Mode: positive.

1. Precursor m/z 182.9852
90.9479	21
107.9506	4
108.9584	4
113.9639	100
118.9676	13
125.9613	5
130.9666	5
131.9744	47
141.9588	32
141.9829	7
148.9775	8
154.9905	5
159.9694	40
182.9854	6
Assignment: Likely iron adduct ion: FeC5H7N2O2+. Estimated probability 0.91. It comes off at 7.4 min.

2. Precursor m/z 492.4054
81.0701	78	C6H9+
93.0700	57	C7H9+
95.0857	77	C7H11+
107.0857	86	C8H11+
109.1014	97	C8H13+
121.1014	71	C9H13+
133.1014	53	C10H13+
135.1170	61	C10H15+
147.1171	65	C11H15+
149.1328	57	C11H17+
251.0470	48
307.1092	56
363.1723	100
419.2354	48
Assignment: Likely formula C30H50O4 ([M+NH4]+, ion C30H54NO4+). Estimated probability 0.84. It comes off at 6.5 min.
Chance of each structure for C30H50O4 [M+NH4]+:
- eichlerianic acid, C=C(C)C1CCC2(C)C(CCC3C(C4(C)CCC(C(C)(C)O)O4)CCC32C)C1(C)CCC(=O)O, p=0.28
- none of these, p=0.72

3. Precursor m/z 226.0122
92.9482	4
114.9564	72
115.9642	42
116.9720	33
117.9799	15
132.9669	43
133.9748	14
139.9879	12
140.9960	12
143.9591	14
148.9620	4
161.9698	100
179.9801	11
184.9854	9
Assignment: Reads as inorganic or metal-containing ion. Estimated probability 0.80. It comes off at 7.9 min.

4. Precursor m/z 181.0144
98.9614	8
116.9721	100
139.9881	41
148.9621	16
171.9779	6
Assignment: Reads as inorganic or metal-containing ion. Estimated probability 0.80. It comes off at 7.7 min.

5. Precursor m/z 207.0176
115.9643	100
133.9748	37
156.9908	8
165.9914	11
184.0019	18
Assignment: Reads as inorganic or metal-containing ion. This scan alone may not settle the call. Estimated probability 0.78. It comes off at 7.8 min.

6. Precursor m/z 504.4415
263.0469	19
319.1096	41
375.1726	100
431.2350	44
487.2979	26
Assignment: Ion formula probably C32H58NO3+. This scan alone may not settle the call. Much of the strong signal is not assigned to this ion. It comes off at 6.6 min.

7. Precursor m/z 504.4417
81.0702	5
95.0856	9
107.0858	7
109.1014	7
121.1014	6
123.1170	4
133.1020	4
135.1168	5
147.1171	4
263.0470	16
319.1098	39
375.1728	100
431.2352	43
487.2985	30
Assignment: Likely formula C32H54O3 ([M+NH4]+, ion C32H58NO3+). Much of the strong signal is not assigned to this ion. It comes off at 7.1 min.

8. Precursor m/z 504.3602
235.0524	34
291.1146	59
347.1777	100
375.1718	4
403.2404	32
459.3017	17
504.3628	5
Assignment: Precursor loses C2H7N to 459.3017. Tentative formulas, best first: C30H51NO3P+ (score 0.21, explains 89%). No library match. It comes off at 7.4 min.

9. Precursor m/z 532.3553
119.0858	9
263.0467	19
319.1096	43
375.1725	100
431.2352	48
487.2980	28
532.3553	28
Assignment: Ion formula probably C31H48NO6+. What was isolated is the M+2 isotope of that ion. It comes off at 6.5 min.

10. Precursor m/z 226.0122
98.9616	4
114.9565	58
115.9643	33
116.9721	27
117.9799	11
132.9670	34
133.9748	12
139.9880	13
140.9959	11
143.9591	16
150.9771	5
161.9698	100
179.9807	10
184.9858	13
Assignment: Reads as inorganic or metal-containing ion. Estimated probability 0.80. It comes off at 7.8 min.

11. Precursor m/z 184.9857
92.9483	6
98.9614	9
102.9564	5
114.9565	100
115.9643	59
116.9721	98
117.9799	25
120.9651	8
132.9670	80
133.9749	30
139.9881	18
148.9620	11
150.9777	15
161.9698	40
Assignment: Reads as inorganic or metal-containing ion. Estimated probability 0.80. It comes off at 7.7 min.

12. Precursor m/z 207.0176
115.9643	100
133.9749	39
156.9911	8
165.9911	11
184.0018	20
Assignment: Reads as inorganic or metal-containing ion. This scan alone may not settle the call. Estimated probability 0.78. It comes off at 7.7 min.

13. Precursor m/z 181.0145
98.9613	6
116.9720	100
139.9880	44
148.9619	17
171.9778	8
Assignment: Reads as inorganic or metal-containing ion. Estimated probability 0.80. It comes off at 7.9 min.

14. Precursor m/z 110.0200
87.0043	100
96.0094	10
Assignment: Likely magnesium adduct ion: MgC2H4N3O+. This scan alone may not settle the call. Estimated probability 0.90. It comes off at 7.5 min.

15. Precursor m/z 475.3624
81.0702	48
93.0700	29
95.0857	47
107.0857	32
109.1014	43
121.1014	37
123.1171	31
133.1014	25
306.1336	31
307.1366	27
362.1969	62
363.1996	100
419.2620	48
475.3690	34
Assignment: Small ions: 133.1014 C10H13+, 123.1171 C9H15+, 121.1014 C9H13+, 109.1014 C8H13+, 107.0857 C8H11+, 95.0857 C7H11+, 93.0700 C7H9+, 81.0702 C6H9+. Formula: undetermined. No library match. It comes off at 7.3 min.

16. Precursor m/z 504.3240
263.0468	19	C13H12O4P+
319.1095	41	C17H20O4P+
375.1725	100	C21H28O4P+
431.2349	45	C25H36O4P+ (C4H11N lost)
487.2976	29	C29H44O4P+ (NH3 lost)
Assignment: Tentatively CC(C)(C)c1cc2c(c(C(C)(C)C)c1)OP(=O)(O)Oc1c(cc(C(C)(C)C)cc1C(C)(C)C)C2 (C29H43O4P, [M+NH4]+). Estimated probability 0.63. It comes off at 6.5 min.
Chance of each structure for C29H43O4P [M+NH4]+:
- CC(C)(C)c1cc2c(c(C(C)(C)C)c1)OP(=O)(O)Oc1c(cc(C(C)(C)C)cc1C(C)(C)C)C2, p=0.63
- none of these, p=0.37

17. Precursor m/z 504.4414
81.0702	32	C6H9+
95.0857	29	C7H11+
107.0857	28	C8H11+
109.1015	32	C8H13+
119.0857	15	C9H11+
121.1015	22	C9H13+
135.1172	25	C10H15+
147.1170	19	C11H15+
149.1325	15	C11H17+
263.0475	20
319.1100	37
375.1731	100
431.2341	40
487.2974	26
Assignment: Likely formula C32H54O3 ([M+NH4]+, ion C32H58NO3+). Estimated probability 0.82. It comes off at 7.0 min.

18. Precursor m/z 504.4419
81.0702	24	C6H9+
93.0701	17	C7H9+
95.0856	25	C7H11+
107.0857	26	C8H11+
109.1013	31	C8H13+
121.1013	20	C9H13+
135.1170	22	C10H15+
147.1169	19	C11H15+
149.1327	19	C11H17+
263.0466	16
319.1095	39
375.1725	100
431.2352	47
487.2980	31
Assignment: Likely formula C32H54O3 ([M+NH4]+, ion C32H58NO3+). Estimated probability 0.82. It comes off at 6.9 min.

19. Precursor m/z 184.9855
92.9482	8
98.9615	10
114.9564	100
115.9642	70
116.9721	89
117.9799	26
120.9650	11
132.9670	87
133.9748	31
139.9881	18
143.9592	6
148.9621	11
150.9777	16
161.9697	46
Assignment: Reads as inorganic or metal-containing ion. Estimated probability 0.80. It comes off at 7.9 min.

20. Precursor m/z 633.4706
195.0995	2	C9H16NaO3+
235.1311	2	C12H20NaO3+
321.2403	8	C18H34NaO3+
335.2195	19	C18H32NaO4+
337.2350	3	C18H34NaO4+
351.2157	2
353.2305	42	C18H34NaO5+
615.4644	3
633.4716	100	C36H66NaO7+ precursor
Assignment: Likely formula C36H66O7 ([M+Na]+, ion C36H66NaO7+). Likely class: Fatty Acyls. Estimated probability 0.88. It comes off at 6.5 min.
Chance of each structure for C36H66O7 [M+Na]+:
- CCCCCCC(O)CC=CCCCCCCCC(=O)OOOC(=O)CCCCCCCC=CCC(O)CCCCCC, p=0.17
- CCCCCC=CCC(O)C(O)CCCCCCCC(=O)OOC(=O)CCCCCCCC=CCC(O)CCCCCC (in silico), p=0.13
- none of these, p=0.70

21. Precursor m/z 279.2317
81.0702	94	C6H9+
93.0701	16	C7H9+
95.0857	100	C7H11+
107.0858	13	C8H11+
109.1015	44	C8H13+
121.1014	19	C9H13+
123.1169	24	C9H15+
133.1013	12	C10H13+
135.1171	18	C10H15+
137.1326	16	C10H17+
147.1171	17	C11H15+
219.0575	17
261.2230	18
279.2318	87	C18H31O2+ precursor
Assignment: Probably FA 18:3, C18H30O2, as [M+H]+. Estimated probability 0.82. It comes off at 7.2 min.

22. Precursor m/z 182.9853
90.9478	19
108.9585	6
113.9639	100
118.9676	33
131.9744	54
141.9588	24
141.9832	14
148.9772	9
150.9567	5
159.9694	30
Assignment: Likely iron adduct ion: FeC5H7N2O2+. This scan alone may not settle the call. Estimated probability 0.89. It comes off at 7.6 min.

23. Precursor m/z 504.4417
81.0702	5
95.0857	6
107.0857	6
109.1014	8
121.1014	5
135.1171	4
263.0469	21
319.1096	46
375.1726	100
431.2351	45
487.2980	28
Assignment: Likely formula C32H54O3 ([M+NH4]+, ion C32H58NO3+). Much of the strong signal is not assigned to this ion. It comes off at 6.8 min.

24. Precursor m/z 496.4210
85.1014	11	C6H13+
89.0599	100
97.1013	7	C7H13+
133.0862	66
145.0863	4	C7H13O3+
177.1128	13
283.1753	28	C12H27O7+
479.3942	17	C26H55O7+ (NH3 lost)
Assignment: Likely formula C26H54O7 ([M+NH4]+, ion C26H58NO7+). Estimated probability 0.88. It comes off at 6.4 min.
Chance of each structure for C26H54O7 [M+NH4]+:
- 3,6,9,12,15,18-Hexaoxadotriacontan-1-ol, CCCCCCCCCCCCCCOCCOCCOCCOCCOCCOCCO, p=0.30
- CCCCCCCCCCCCC(C)OCCOCCOCCOCCOCCOCCO (in silico), p=0.07
- none of these, p=0.63

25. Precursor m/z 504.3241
263.0468	21	C13H12O4P+
319.1095	44	C17H20O4P+
375.1725	100	C21H28O4P+
431.2350	43	C25H36O4P+ (C4H11N lost)
487.2977	27	C29H44O4P+ (NH3 lost)
Assignment: Tentatively CC(C)(C)c1cc2c(c(C(C)(C)C)c1)OP(=O)(O)Oc1c(cc(C(C)(C)C)cc1C(C)(C)C)C2 (C29H43O4P, [M+NH4]+). Estimated probability 0.63. It comes off at 6.6 min.
Chance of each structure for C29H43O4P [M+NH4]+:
- CC(C)(C)c1cc2c(c(C(C)(C)C)c1)OP(=O)(O)Oc1c(cc(C(C)(C)C)cc1C(C)(C)C)C2, p=0.63
- none of these, p=0.37

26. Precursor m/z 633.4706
195.0997	2	C9H16NaO3+
321.2410	5	C18H34NaO3+
335.2193	10	C18H32NaO4+
337.2369	2
351.2178	2	C20H31O5+
353.2306	37	C18H34NaO5+
354.2342	2
355.2434	2
615.4605	8	C36H64NaO6+ (H2O lost)
633.4719	100	C36H66NaO7+ precursor
Assignment: Likely formula C36H66O7 ([M+Na]+, ion C36H66NaO7+). Estimated probability 0.87. It comes off at 6.7 min.
Chance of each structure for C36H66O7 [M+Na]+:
- CCCCCCC(O)CC=CCCCCCCCC(=O)OOOC(=O)CCCCCCCC=CCC(O)CCCCCC, p=0.17
- CCCCCC=CCC(O)C(O)CCCCCCCC(=O)OOC(=O)CCCCCCCC=CCC(O)CCCCCC (in silico), p=0.13
- none of these, p=0.70

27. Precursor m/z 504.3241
81.0702	6	C6H9+
95.0856	6	C7H11+
107.0857	6	C8H11+
109.1014	7	C8H13+
121.1014	5	C9H13+
135.1169	5	C10H15+
147.1170	4	C11H15+
149.1328	4	C11H17+
263.0469	21	C13H12O4P+
319.1096	42	C17H20O4P+
375.1727	100	C21H28O4P+
431.2352	46	C25H36O4P+ (C4H11N lost)
487.2977	26	C29H44O4P+ (NH3 lost)
Assignment: Tentatively CC(C)(C)c1cc2c(c(C(C)(C)C)c1)OP(=O)(O)Oc1c(cc(C(C)(C)C)cc1C(C)(C)C)C2 (C29H43O4P, [M+NH4]+). Estimated probability 0.60. It comes off at 6.8 min.
Chance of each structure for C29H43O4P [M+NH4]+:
- CC(C)(C)c1cc2c(c(C(C)(C)C)c1)OP(=O)(O)Oc1c(cc(C(C)(C)C)cc1C(C)(C)C)C2, p=0.60
- none of these, p=0.40

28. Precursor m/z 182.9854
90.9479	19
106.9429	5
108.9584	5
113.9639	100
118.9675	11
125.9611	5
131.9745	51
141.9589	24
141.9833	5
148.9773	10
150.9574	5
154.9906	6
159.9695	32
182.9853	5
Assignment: Reads as inorganic or metal-containing ion. Estimated probability 0.80. It comes off at 7.5 min.

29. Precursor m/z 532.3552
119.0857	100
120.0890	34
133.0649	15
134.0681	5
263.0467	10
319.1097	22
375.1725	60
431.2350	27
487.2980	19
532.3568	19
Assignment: Precursor loses C2H7N to 487.2980. Small ions: 119.0857 C9H11+. Formula: undetermined. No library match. It comes off at 6.6 min.

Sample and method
Species: Homo sapiens
MS platform: Q Exactive
Extract: methanol-water (1:1)
Material: tooth powder
Method: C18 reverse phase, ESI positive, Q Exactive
Clinical group: no disease reported
Title: phase2 1000 teeth
Tags: Teeth, Stains
